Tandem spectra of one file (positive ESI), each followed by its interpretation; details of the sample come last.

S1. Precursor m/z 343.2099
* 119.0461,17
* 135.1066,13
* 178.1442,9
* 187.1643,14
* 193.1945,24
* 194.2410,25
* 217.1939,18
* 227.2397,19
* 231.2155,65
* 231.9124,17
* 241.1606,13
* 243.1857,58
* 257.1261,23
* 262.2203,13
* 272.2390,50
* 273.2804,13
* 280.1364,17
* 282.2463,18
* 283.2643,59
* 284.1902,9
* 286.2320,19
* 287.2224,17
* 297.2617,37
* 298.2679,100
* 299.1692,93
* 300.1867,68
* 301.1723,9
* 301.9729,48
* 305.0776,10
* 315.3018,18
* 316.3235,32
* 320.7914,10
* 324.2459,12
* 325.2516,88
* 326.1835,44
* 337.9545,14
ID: Precursor loses NH3 to 326.1835. Formula: undetermined. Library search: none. Eluted at 1.0 min.

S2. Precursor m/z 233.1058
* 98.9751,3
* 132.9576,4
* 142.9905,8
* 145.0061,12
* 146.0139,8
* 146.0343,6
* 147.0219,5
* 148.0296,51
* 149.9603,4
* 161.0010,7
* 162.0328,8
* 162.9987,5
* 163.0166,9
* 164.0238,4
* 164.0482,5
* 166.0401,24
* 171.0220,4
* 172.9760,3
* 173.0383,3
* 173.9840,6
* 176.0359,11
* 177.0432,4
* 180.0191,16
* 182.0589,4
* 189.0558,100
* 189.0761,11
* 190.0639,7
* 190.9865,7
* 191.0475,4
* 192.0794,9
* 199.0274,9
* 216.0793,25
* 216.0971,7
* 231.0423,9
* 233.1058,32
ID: Precursor loses NH3 to 216.0793. Ranked ion formulas (unconfirmed): C16H13N2+ (49% of fragment height); C8H17N4O2S+ (54% of fragment height). Top candidate: [M+H]+ of C16H12N2. Assuming C16H13N2+: assigned ions: 216.0793 C16H10N+, 192.0794 C14H10N+, 190.0639 C14H8N+. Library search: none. Eluted at 0.6 min.

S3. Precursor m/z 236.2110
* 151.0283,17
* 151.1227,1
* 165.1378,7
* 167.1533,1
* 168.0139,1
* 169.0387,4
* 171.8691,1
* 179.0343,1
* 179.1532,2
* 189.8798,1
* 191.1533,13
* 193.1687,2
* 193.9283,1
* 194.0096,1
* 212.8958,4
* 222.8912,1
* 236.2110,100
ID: Precursor loses C2H7N to 191.1533. By mass alone: 165.1378 C10H17N2+, 151.1227 C9H15N2+. Formula: undetermined. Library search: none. Eluted at 0.8 min.

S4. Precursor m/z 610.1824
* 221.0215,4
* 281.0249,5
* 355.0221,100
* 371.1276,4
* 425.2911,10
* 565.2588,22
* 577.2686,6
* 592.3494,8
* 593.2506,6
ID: Likely siloxane background ion. This scan alone may not settle the call. Eluted at 2.7 min.

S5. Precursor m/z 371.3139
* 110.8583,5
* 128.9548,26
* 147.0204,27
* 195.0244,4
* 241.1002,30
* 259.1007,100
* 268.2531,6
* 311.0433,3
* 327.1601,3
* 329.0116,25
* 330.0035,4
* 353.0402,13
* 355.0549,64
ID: Composition C22H43O4+; not identified further. This scan alone may not settle the call. Some main peaks are unassigned, so the spectrum may be mixed. Eluted at 1.8 min.

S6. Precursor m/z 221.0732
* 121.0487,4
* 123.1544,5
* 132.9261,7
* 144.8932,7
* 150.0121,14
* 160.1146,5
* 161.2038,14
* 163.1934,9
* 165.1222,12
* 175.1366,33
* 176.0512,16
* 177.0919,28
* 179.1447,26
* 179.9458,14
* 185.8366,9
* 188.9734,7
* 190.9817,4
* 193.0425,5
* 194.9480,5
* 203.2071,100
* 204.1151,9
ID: Precursor loses CH3NO to 176.0512. Formula: undetermined. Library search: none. Eluted at 2.1 min.

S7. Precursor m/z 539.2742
* 154.9643,4
* 210.9819,5
* 227.1144,3
* 229.0409,5
* 265.0057,4
* 269.1819,7
* 282.1318,5
* 283.1339,8
* 293.1885,32 <C21H25O+>
* 311.1907,53
* 367.2038,6 <C20H32O4P+>
* 385.2726,100 <C25H37O3+>
* 465.2964,7
* 479.3269,3
* 483.0703,4
* 493.3818,7
* 494.4085,7
* 495.4757,3
* 503.4528,3
* 504.4841,3
* 506.1598,11
* 521.2329,70
* 522.1261,45
* 522.7584,3
ID: A weak lead: LPG 22:6, C28H45O9P, [M+H-H2O]+. Another ion of the same compound would help confirm this. Eluted at 3.0 min.

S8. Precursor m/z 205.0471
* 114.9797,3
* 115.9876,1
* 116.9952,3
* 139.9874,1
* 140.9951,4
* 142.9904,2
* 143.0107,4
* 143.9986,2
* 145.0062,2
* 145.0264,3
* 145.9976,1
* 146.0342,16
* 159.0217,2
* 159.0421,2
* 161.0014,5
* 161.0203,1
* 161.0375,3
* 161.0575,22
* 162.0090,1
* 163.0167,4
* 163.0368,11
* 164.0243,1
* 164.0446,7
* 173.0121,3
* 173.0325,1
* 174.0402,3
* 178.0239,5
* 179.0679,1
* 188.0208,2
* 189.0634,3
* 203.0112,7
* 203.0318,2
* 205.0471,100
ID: Precursor loses C2H2O to 163.0368, CO2 to 161.0575, CH2O2 to 159.0421, C2H4O2 to 145.0264. Ranked ion formulas (unconfirmed): C5H10N4O3P+ (65% of fragment height); C6H10ClN4O2+ (65% of fragment height). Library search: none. Eluted at 1.5 min.

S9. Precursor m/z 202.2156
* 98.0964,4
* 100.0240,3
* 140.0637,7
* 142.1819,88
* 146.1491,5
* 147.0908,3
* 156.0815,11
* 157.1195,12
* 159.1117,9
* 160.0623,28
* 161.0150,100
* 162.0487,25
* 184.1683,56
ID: Best ion formula, uncertain: C12H28NO+. Some main peaks are unassigned, so the spectrum may be mixed. Eluted at 1.6 min.

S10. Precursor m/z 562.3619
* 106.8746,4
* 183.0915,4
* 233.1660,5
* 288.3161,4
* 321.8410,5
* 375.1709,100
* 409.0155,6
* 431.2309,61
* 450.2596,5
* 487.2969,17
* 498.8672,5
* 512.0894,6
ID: Ranked ion formulas (unconfirmed): C32H53NO5P+ (63% of fragment height). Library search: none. Eluted at 2.9 min.

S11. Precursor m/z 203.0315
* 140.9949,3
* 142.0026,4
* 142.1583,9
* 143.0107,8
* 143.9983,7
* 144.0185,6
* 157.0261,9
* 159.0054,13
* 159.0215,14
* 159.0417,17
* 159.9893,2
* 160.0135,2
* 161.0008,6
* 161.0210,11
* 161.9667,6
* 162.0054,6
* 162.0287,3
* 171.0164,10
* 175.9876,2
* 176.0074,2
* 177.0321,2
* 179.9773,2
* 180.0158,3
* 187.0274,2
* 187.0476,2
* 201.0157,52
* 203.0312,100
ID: Precursor loses C2H2O to 161.0210, CO2 to 159.0417, CH2O2 to 157.0261, C2H4O2 to 143.0107. Ranked ion formulas (unconfirmed): C6H8ClN4O2+ (58% of fragment height); C5H8N4O3P+ (61% of fragment height). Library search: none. Eluted at 3.6 min.

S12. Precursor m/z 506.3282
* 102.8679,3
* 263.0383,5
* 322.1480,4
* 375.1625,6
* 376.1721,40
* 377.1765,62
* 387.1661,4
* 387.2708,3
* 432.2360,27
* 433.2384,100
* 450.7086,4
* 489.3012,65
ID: Precursor loses NH3 to 489.3012. Formula: undetermined. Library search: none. Eluted at 2.8 min.

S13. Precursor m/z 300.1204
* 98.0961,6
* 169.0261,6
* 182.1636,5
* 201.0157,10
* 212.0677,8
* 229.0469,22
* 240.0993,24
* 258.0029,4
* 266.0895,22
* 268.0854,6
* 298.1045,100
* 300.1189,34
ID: Precursor loses C2H4O2 to 240.0993. By mass alone: 98.0961 C6H12N+. Ranked ion formulas (unconfirmed): C10H23NO7P+ (78% of fragment height). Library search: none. Eluted at 2.4 min.

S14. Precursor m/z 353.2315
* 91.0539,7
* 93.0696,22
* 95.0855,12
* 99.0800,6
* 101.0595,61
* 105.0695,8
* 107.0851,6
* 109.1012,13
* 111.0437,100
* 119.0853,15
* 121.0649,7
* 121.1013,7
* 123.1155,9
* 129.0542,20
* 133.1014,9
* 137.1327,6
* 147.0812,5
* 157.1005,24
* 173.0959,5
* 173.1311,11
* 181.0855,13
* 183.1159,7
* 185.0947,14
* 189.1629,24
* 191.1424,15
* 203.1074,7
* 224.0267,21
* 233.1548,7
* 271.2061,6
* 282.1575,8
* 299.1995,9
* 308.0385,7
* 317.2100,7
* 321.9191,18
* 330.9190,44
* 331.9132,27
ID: By mass alone: 173.1311 C13H17+, 137.1327 C10H17+, 133.1014 C10H13+, 129.0542 C6H9O3+, 123.1155 C9H15+, 121.1013 C9H13+, 121.0649 C8H9O+, 119.0853 C9H11+, 111.0437 C6H7O2+, 109.1012 C8H13+, 107.0851 C8H11+, 105.0695 C8H9+, 101.0595 C5H9O2+, 95.0855 C7H11+, 93.0696 C7H9+, 91.0539 C7H7+. Formula: undetermined. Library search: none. Eluted at 2.7 min.

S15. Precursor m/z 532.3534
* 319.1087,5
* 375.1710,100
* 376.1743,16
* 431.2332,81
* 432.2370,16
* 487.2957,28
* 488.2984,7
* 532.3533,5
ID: Precursor loses C2H7N to 487.2957. Ranked ion formulas (unconfirmed): C38H46NO+ (71% of fragment height); C30H50N3O3S+ (71% of fragment height). Top candidate: [M+H]+ of C38H45NO. Assuming C38H46NO+: fragment formulas: 487.2957 C36H39O+, 431.2332 C32H31O+, 375.1710 C28H23O+, 319.1087 C24H15O+. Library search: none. Eluted at 2.6 min.

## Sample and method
Sample origin: Mus musculus
MS platform: LTQ Orbitrap Velos Pro
Method: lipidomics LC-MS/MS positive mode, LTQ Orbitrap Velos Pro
Time: 2 days
Material: lung
Study: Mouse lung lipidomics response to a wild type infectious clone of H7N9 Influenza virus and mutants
Keywords: omics, lipidomics, H7N9
MassIVE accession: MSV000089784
